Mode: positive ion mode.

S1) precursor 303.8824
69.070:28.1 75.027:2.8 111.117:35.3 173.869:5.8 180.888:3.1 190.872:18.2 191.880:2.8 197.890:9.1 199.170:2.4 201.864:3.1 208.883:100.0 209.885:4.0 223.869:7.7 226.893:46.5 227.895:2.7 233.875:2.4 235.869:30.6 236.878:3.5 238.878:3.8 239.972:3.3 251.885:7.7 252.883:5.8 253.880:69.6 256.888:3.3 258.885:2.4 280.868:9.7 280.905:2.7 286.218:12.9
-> Likely inorganic or metal-containing ion. It comes off at 861 s.

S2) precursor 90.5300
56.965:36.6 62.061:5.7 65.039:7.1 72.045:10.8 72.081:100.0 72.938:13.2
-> Not annotated. It comes off at 863 s.

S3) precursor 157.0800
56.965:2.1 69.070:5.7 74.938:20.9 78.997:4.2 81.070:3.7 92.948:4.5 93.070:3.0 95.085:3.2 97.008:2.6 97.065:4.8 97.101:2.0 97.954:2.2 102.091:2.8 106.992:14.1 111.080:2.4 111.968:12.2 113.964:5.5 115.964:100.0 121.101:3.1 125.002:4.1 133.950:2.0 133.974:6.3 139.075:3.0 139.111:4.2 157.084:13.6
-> Likely inorganic or metal-containing ion. A better scan would help confirm this. It comes off at 862 s.

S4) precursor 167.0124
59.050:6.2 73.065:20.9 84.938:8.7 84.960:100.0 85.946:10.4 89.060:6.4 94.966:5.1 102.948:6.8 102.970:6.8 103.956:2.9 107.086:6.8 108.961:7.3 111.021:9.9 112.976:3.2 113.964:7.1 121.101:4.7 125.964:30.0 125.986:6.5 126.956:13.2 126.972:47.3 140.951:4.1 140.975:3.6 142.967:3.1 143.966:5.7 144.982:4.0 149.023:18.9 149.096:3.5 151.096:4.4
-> Likely inorganic or metal-containing ion. A better scan would help confirm this. It comes off at 859 s.

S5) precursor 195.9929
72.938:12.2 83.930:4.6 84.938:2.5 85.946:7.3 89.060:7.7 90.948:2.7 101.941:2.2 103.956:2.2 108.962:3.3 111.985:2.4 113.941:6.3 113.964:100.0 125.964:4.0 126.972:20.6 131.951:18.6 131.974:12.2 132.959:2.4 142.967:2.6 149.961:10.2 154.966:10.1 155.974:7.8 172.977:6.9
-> Likely inorganic or metal-containing ion. It comes off at 863 s.

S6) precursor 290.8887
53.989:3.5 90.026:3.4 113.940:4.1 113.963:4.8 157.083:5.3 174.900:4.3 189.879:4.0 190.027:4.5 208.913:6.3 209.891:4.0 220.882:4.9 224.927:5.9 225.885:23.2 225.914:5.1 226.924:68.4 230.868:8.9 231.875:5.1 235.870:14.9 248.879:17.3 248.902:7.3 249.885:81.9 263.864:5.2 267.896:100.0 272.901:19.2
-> Likely inorganic or metal-containing ion. It comes off at 861 s.

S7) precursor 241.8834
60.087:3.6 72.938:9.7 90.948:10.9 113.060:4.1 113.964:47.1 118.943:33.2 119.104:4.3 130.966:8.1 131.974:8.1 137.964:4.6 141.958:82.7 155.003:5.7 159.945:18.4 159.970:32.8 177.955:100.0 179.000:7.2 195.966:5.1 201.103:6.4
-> Likely inorganic or metal-containing ion. It comes off at 861 s.

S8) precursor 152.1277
59.050:10.3(C3H7O+ loss of C3H11NO2) 70.942:17.6 70.958:4.6 73.065:100.0(C4H9O+ loss of C2H9NO2) 88.005:4.3 88.953:4.2 89.060:54.3(C4H9O2+ loss of C2H9NO) 93.070:3.3 97.010:3.1 107.086:3.6 111.044:4.2 111.968:47.0 115.964:4.6 117.091:14.6(C6H13O2+ loss of H2O + NH3) 125.060:3.6 129.979:5.6 135.101:37.0(C6H15O3+ loss of NH3)
-> [M+NH4]+ of C6H14O3; a weak lead is 2-(2-Ethoxyethoxy)ethanol, CCOCCOCCO or something close to it. It comes off at 860 s.
Ranked candidates for C6H14O3 [M+NH4]+: 0.38 2-(2-Ethoxyethoxy)ethanol, CCOCCOCCO; 0.62 none of these

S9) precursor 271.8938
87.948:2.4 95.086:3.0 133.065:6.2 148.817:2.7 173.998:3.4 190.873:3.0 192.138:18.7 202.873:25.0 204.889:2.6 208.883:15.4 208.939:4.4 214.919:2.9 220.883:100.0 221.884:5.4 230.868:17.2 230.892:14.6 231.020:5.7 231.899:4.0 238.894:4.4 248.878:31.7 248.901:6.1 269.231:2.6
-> Likely inorganic or metal-containing ion. It comes off at 855 s.

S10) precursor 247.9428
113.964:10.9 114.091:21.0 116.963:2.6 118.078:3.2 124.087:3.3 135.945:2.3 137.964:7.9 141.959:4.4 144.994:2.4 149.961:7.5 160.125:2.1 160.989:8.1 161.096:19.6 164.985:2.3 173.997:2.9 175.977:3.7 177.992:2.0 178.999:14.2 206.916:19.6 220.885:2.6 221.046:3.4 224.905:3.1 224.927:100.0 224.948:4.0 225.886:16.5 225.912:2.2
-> Reads as iron adduct ion (FeC6H8O5S+). It comes off at 863 s.

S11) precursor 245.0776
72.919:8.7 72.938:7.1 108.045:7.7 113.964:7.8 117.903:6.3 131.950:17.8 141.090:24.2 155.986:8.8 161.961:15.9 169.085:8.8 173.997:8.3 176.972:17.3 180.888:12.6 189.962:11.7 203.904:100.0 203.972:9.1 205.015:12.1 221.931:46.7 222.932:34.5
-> Composition C12H14NaO4+; not identified further. This ion alone may not settle the call. Much of the strong signal is not assigned to this ion. It comes off at 862 s.

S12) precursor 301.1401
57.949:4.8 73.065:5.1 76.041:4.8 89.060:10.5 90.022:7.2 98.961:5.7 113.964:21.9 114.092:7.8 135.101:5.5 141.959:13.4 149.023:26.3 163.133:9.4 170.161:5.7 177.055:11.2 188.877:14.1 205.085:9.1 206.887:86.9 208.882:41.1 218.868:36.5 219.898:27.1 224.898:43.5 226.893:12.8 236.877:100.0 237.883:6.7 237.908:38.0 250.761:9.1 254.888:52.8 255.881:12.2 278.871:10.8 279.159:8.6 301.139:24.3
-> By mass alone: 163.133 C8H19O3+, 135.101 C6H15O3+, 114.092 C6H12NO+, 89.060 C4H9O2+, 73.065 C4H9O+. It comes off at 861 s.

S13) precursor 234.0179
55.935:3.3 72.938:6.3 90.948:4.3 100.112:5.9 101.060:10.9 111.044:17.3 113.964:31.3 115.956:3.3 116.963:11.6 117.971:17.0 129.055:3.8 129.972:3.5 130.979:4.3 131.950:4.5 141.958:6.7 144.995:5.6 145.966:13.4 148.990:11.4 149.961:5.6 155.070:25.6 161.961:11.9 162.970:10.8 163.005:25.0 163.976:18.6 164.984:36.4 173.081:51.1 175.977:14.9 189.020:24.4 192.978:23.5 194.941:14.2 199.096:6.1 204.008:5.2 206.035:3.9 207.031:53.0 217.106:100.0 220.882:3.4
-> Reads as iron adduct ion (FeC7H14O5+). It comes off at 857 s.

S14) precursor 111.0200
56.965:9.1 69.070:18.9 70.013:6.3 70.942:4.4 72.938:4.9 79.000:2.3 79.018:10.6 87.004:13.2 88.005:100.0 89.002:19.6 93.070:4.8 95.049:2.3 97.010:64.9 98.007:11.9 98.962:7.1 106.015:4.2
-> No annotation. It comes off at 860 s.

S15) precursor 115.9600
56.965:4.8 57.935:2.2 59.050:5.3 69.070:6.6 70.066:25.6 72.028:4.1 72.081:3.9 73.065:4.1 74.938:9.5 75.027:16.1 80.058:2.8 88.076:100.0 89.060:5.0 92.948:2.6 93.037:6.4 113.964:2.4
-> Not annotated. It comes off at 860 s.

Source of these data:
Listed for the study as a whole: Bacteria, Fungi
Instrument: Q Exactive Plus
Run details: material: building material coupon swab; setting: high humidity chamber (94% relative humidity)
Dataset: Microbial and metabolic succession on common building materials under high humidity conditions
